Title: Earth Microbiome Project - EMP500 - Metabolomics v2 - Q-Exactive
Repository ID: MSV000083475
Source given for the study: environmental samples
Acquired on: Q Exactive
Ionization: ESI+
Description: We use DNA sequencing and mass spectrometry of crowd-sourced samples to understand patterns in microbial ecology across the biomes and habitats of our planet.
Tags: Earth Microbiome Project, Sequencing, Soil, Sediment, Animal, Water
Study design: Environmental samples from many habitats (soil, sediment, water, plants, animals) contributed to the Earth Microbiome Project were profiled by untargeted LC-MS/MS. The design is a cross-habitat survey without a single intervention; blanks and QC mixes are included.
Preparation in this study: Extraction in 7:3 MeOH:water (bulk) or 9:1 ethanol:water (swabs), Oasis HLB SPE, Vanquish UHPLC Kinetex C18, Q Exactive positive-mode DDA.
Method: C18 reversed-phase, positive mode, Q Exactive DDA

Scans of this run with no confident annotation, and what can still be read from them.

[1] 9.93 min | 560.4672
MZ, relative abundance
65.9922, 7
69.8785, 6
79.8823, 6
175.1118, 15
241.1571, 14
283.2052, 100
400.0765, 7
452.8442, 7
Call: Ranked ion formulas (unconfirmed): C35H62NO4+ (score 0.55, explains 46%). If C35H62NO4+: fragments: 283.2052 C20H27O+, 175.1118 C12H15O+.

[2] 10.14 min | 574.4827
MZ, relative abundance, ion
69.8885, 3, 
175.1115, 13, C12H15O+
213.1280, 4, C15H17O+
241.1579, 19, C17H21O+
283.2053, 100, C20H27O+
284.2054, 5, 
307.9948, 5, 
433.4466, 4, 
472.9112, 5, 
Call: Tentative composition C36H64NO4+. (p = 0.54)

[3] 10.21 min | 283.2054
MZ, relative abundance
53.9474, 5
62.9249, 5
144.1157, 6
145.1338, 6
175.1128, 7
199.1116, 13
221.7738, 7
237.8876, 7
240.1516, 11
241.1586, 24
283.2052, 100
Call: Tentative composition C20H27O+.

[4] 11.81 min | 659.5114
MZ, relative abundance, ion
55.0545, 8, C4H7+
67.0543, 6, C5H7+
69.0699, 11, C5H9+
81.0699, 18, C6H9+
87.9883, 6, 
93.0697, 8, C7H9+
95.0853, 15, C7H11+
147.1163, 8, C11H15+
262.2524, 100, C18H32N+
280.2637, 19, C18H34NO+
306.9653, 6, 
328.0677, 7, 
497.6786, 8, 
500.4815, 44, C34H62NO+
516.4783, 10, C34H62NO2+
518.4919, 48, C34H64NO2+
534.4870, 9, C34H64NO3+
561.6612, 7, 
Call: Tentatively the lipid PE-Cer 34:2;O2 (C36H71N2O6P, [M+H]+). (p = 0.61)

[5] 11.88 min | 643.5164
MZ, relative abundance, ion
55.0546, 7, C4H7+
67.0545, 21, C5H7+
69.0701, 13, C5H9+
79.0542, 11, C6H7+
81.0699, 22, C6H9+
82.0652, 8, C5H8N+
83.0855, 10, C6H11+
91.0540, 10, C7H7+
93.0696, 11, C7H9+
95.0854, 26, C7H11+
109.1010, 14, C8H13+
121.1007, 9, C9H13+
126.0314, 9, C2H9NO3P+
133.1006, 8, C10H13+
262.2526, 100, C18H32N+
280.2635, 39, C18H34NO+
500.4813, 82, C34H62NO+
518.4922, 66, C34H64NO2+
Call: [M+H]+ of C36H71N2O5P; a weak lead is CCCCCCCCCC=CCCC=CC(O)C(COP(=O)(O)CCN)NC(=O)CCCCCCCCCCCCCCC or something close to it. Likely class: Sphingolipids. (p = 0.52).
Possible structures for C36H71N2O5P [M+H]+ (probability): CCCCCCCCCC=CCCC=CC(O)C(COP(=O)(O)CCN)NC(=O)CCCCCCCCCCCCCCC 28%; none of these 72%

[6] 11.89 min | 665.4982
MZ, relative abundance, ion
101.9716, 3, 
130.0024, 24, 
148.0132, 100, C2H8NNaO3P+
216.1920, 3, 
258.0725, 3, 
262.2520, 3, 
432.3486, 3, 
540.4761, 27, C34H63NNaO2+
558.4865, 19, 
604.4816, 3, 
632.5547, 3, 
665.4970, 15, C36H71N2NaO5P+ precursor
Call: C36H71N2NaO5P+; most likely C36H71N2O5P as [M+Na]+. No structure assigned. This ion alone may not settle the call. (p = 0.82)
